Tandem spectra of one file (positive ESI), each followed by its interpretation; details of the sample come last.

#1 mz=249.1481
above 33% of base peak: m/z 93.070 [C7H9+], 107.085 [C8H11+], 121.065 [C8H9O+], 121.101 [C9H13+], 203.938, 208.944, 226.954
8-33%: m/z 81.070 [C6H9+], 95.085 [C7H11+], 105.070 [C8H9+], 109.102, 119.086 [C9H11+], 133.065 [C9H9O+], 133.101 [C10H13+], 135.080 [C9H11O+], 135.117 [C10H15+], 147.117 [C11H15+], 163.148 [C12H19+ loss of C3H2O3], 175.076 [C11H11O2+ loss of C4H10O], 175.148 [C13H19+ loss of C2H2O3], 185.928, 203.144 [C14H19O+ loss of CH2O2]
-> C15H21O3+; most likely C15H20O3 as [M+H]+. No structure assigned. (p = 0.72). Retention 250 s.

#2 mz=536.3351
above 33% of base peak: m/z 104.107 [C5H14NO+], 184.073 [C5H15NO4P+]
8-33%: m/z 86.096 [C5H12N+], 518.325 [C26H49NO7P+ loss of H2O]
below 8%: m/z 60.081 [C3H10N+], 81.070, 105.110, 125.000 [C2H6O4P+], 185.077, 262.252, 264.268 [C18H34N+], 500.311, 519.329, 520.334
-> Tentatively the lipid LPC 18:2;O (C26H50NO8P, [M+H]+). (p = 0.95). Retention 256 s.

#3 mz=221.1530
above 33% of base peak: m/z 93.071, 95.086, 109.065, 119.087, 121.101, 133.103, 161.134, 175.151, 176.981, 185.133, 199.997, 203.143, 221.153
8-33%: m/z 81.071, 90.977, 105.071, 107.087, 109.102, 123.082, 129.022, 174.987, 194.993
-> Losses from the precursor: H2O to 203.143, 2 H2O to 185.133. By mass alone: 121.101 C9H13+, 95.086 C7H11+, 93.071 C7H9+, 81.071 C6H9+. No formula scored well. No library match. Retention 250 s.

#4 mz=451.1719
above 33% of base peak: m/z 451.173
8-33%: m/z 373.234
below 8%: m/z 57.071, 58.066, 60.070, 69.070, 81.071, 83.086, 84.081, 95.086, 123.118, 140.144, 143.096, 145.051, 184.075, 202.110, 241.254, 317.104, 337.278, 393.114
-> By mass alone: 140.144 C9H18N+, 95.086 C7H11+, 84.081 C5H10N+, 83.086 C6H11+, 81.071 C6H9+, 69.070 C5H9+, 58.066 C3H8N+, 57.071 C4H9+. No formula scored well. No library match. Retention 256 s.

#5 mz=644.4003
above 33% of base peak: m/z 157.086 [C8H13O3+], 415.320 [C27H43O3+]
8-33%: m/z 95.086 [C7H11+], 135.118, 161.133 [C12H17+], 189.167, 201.167, 203.182, 215.182, 323.276, 397.309, 398.317, 416.324
below 8%: m/z 81.070 [C6H9+], 85.066 [C5H9O+], 121.102 [C9H13+], 147.118, 149.133 [C11H17+], 163.149 [C12H19+], 184.076 [C12H10NO+], 243.213, 341.288
-> Best ion formula, uncertain: C33H58NO11+. Another ion of the same compound would help confirm this. (p = 0.68). Retention 254 s.

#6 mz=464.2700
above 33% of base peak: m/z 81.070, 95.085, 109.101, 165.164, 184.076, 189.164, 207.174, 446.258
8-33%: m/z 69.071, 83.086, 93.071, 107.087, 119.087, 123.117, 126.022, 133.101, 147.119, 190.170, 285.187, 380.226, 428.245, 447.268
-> Losses from the precursor: H2O to 446.258. By mass alone: 165.164 C12H21+, 133.101 C10H13+, 123.117 C9H15+, 109.101 C8H13+, 95.085 C7H11+, 93.071 C7H9+, 83.086 C6H11+, 81.070 C6H9+, 69.071 C5H9+. No formula scored well. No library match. Retention 247 s.

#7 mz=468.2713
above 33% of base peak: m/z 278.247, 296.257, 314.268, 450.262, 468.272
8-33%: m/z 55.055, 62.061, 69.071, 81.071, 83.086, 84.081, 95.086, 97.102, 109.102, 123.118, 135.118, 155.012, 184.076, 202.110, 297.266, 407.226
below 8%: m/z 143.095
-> Losses from the precursor: H2O to 450.262. Candidate ion formulas, none certain: C28H38NO5+ 0.56; C23H38N3O7+ 0.12. Under C28H38NO5+: assigned ions: 450.262 C28H36NO4+, 278.247 C18H32NO+, 184.076 C12H10NO+, 135.118 C10H15+, 109.102 C8H13+, 97.102 C7H13+, 95.086 C7H11+, 84.081 C5H10N+, 83.086 C6H11+, 81.071 C6H9+, 69.071 C5H9+, 62.061 C2H8NO+, 55.055 C4H7+. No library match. Retention 249 s.

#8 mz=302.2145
above 33% of base peak: m/z 81.070 [C6H9+], 95.085 [C7H11+], 109.102, 165.164 [C12H21+], 189.164 [C14H21+], 285.187 [C16H29O2S+ loss of NH3]
8-33%: m/z 57.071 [C4H9+], 67.055 [C5H7+], 69.071 [C5H9+], 83.086 [C6H11+], 93.071 [C7H9+], 97.102, 107.086 [C8H11+], 113.060 [C6H9O2+], 119.087, 121.102, 123.118, 133.101 [C10H13+], 137.098, 147.119, 207.174 [C14H23O+ loss of C2H9NOS], 240.236
-> Best ion formula, uncertain: C16H32NO2S+. (p = 0.81). Retention 252 s.

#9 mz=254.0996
above 33% of base peak: m/z 87.044 [C4H7O2+], 172.097 [C8H14NO3+ loss of C2H3NaO2], 195.138, 213.922
8-33%: m/z 57.070 [C4H9+], 69.071 [C5H9+], 71.086 [C5H11+], 81.071 [C6H9+], 83.086 [C6H11+], 95.086 [C7H11+], 100.077, 107.086 [C8H11+], 109.101 [C8H13+], 121.103, 137.097 [C9H13O+], 139.077, 149.134, 151.150, 167.145, 186.115, 231.936, 254.103
-> Best ion formula, uncertain: C10H17NNaO5+. Class: Carboxylic acids and derivatives. (p = 0.82). Retention 252 s.

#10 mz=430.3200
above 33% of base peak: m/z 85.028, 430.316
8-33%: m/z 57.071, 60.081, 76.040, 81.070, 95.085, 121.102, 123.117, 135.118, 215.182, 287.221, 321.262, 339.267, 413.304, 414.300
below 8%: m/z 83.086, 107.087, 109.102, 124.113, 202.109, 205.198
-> By mass alone: 123.117 C9H15+, 109.102 C8H13+, 95.085 C7H11+, 85.028 C4H5O2+, 83.086 C6H11+, 81.070 C6H9+, 76.040 C2H6NO2+, 60.081 C3H10N+, 57.071 C4H9+. Commonly read as 85.028 (the acylcarnitine marker), though other structures fit. No formula scored well. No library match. Retention 246 s.

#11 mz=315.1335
above 33% of base peak: m/z 81.070 [C6H9+], 164.070 [C9H10NO2+], 273.086 [C14H13N2O4+ loss of C3H6]
8-33%: m/z 57.071 [C4H9+], 58.066 [C3H8N+], 67.055 [C5H7+], 85.029 [C4H5O2+], 93.070 [C7H9+], 95.086 [C7H11+], 102.092, 107.050, 109.102, 121.102, 123.117 [C9H15+], 133.066, 147.082, 194.120, 274.092, 279.236
below 8%: m/z 232.930, 297.224, 315.135 [precursor]
-> C17H19N2O4+; most likely C17H18N2O4 as [M+H]+. No structure assigned. (p = 0.76). Retention 253 s.

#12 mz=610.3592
above 33% of base peak: m/z 76.039 [C2H6NO2+], 416.316 [C26H42NO3+]
8-33%: m/z 323.273 [C24H35+], 341.283 [C24H37O+], 417.319
below 8%: m/z 81.070 [C6H9+], 85.065 [C5H9O+], 95.085 [C7H11+], 107.085 [C8H11+], 121.103, 135.117 [C10H15+], 141.018 [C6H5O4+], 147.119, 149.133 [C11H17+], 158.081 [C7H12NO3+], 159.117 [C12H15+], 163.149 [C12H19+], 177.130, 187.148 [C14H19+], 213.167, 324.276, 342.288
-> Tentatively CC(CCC(=O)NCC(=O)O)C1CCC2C3CCC4CC(OC5OC(C(=O)O)C(O)C(O)C5O)CCC4(C)C3CCC12C or a related isomer (C32H51NO10, [M+H]+). Class: Steroids and steroid derivatives. (p = 0.52). Retention 256 s.
Possible structures for C32H51NO10 [M+H]+ (probability): CC(CCC(=O)NCC(=O)O)C1CCC2C3CCC4CC(OC5OC(C(=O)O)C(O)C(O)C5O)CCC4(C)C3CCC12C 0.33; CC(CCC(=O)NCC(=O)O)C1CCC2C3CCC4CC(OC(=O)C(O)C(O)C(O)C(O)C=O)CCC4(C)C3CCC12C (in silico) 0.04; other 0.63

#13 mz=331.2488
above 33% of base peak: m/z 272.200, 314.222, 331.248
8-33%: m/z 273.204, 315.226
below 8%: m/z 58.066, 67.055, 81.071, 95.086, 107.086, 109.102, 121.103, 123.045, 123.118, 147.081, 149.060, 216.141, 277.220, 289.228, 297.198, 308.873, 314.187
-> Best ion formula, uncertain: C18H35O5+. A better scan would help confirm this. Retention 255 s.

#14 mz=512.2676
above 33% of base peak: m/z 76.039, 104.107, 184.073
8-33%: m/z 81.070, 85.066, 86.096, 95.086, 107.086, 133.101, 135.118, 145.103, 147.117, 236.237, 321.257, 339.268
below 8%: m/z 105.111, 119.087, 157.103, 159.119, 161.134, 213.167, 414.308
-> By mass alone: 147.117 C11H15+, 133.101 C10H13+, 107.086 C8H11+, 104.107 C5H14NO+, 95.086 C7H11+, 86.096 C5H12N+, 85.066 C5H9O+, 81.070 C6H9+, 76.039 C2H6NO2+. Commonly read as 104.107 (choline), though other structures fit. No formula scored well. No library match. Retention 249 s.

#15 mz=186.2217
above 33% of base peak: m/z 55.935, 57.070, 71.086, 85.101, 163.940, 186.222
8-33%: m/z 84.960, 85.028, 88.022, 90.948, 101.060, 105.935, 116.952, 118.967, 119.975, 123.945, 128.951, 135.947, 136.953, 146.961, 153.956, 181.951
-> Composition C12H28N+; not identified further. Much of the strong signal is not assigned to this ion. Retention 250 s.

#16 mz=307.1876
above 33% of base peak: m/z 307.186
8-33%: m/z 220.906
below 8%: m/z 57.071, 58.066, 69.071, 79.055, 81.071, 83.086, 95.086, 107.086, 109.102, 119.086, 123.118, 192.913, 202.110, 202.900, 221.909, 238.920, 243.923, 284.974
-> By mass alone: 123.118 C9H15+, 109.102 C8H13+, 107.086 C8H11+, 95.086 C7H11+, 83.086 C6H11+, 81.071 C6H9+, 79.055 C6H7+, 69.071 C5H9+, 58.066 C3H8N+, 57.071 C4H9+. No formula scored well. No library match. Retention 251 s.

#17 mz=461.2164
above 33% of base peak: m/z 215.106 [C14H15O2+], 267.174 [C19H23O+], 285.184 [C19H25O2+]
8-33%: m/z 197.096 [C14H13O+], 225.127 [C16H17O+], 243.137 [C16H19O2+], 268.177, 286.187
below 8%: m/z 81.070 [C6H9+], 83.086, 85.029 [C4H5O2+], 123.118, 133.065 [C9H9O+], 141.020, 169.102, 173.062, 198.102, 202.110, 216.113, 226.134, 285.155 [C11H25O8+], 286.159
-> C25H33O8+; most likely C25H32O8 as [M+H]+. No structure assigned. (p = 0.85). Retention 250 s.

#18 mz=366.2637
above 33% of base peak: m/z 85.028 [C4H5O2+], 366.264 [precursor]
8-33%: m/z 60.081 [C3H10N+], 81.070 [C6H9+], 95.085 [C7H11+], 121.101 [C9H13+], 138.055 [C7H8NO2+]
below 8%: m/z 67.054 [C5H7+], 79.054 [C6H7+], 86.032, 93.070 [C7H9+], 107.085 [C8H11+], 109.101 [C8H13+], 123.117, 144.102 [C7H14NO2+], 145.101, 157.050, 163.075, 163.148 [C12H19+], 168.066, 187.148 [C14H19+], 205.159
-> Tentatively the lipid CAR 14:3 (C21H35NO4, [M+H]+). (p = 0.68). Retention 246 s.

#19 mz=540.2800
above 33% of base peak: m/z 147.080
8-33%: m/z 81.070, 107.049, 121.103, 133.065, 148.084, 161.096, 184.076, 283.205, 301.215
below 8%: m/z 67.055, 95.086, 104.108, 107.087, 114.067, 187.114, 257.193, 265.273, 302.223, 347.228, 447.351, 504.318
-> By mass alone: 104.108 C5H14NO+, 95.086 C7H11+, 81.070 C6H9+, 67.055 C5H7+. No formula scored well. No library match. Retention 255 s.

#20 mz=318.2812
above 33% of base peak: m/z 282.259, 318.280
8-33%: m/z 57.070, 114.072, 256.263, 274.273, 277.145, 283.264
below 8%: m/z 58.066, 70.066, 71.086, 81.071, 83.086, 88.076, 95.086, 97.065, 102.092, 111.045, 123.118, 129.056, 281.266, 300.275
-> Losses from the precursor: 2 H2O to 282.259. By mass alone: 111.045 C6H7O2+, 102.092 C5H12NO+, 95.086 C7H11+, 88.076 C4H10NO+, 81.071 C6H9+, 71.086 C5H11+, 58.066 C3H8N+, 57.070 C4H9+. No formula scored well. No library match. Retention 247 s.

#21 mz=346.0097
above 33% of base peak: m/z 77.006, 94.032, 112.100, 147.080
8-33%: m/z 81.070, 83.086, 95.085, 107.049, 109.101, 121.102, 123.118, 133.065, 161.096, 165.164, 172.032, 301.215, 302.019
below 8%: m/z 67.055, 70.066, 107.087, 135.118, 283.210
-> Likely iron adduct ion: FeC10H14N2O8+. A better scan would help confirm this. (p = 0.65). Retention 255 s.

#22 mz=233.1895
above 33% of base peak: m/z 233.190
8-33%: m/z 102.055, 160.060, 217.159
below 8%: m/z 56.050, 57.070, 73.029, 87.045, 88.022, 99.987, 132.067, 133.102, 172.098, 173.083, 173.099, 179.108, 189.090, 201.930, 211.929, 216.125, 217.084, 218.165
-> Best ion formula, uncertain: C16H25O+. The call may need more than this one scan. Retention 249 s.

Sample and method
Organism or sample type: Homo sapiens
Instrument: Q Exactive
Preparation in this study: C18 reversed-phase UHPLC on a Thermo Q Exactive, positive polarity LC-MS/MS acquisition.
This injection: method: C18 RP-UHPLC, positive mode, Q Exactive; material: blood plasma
Data set: ONR HumanStudy
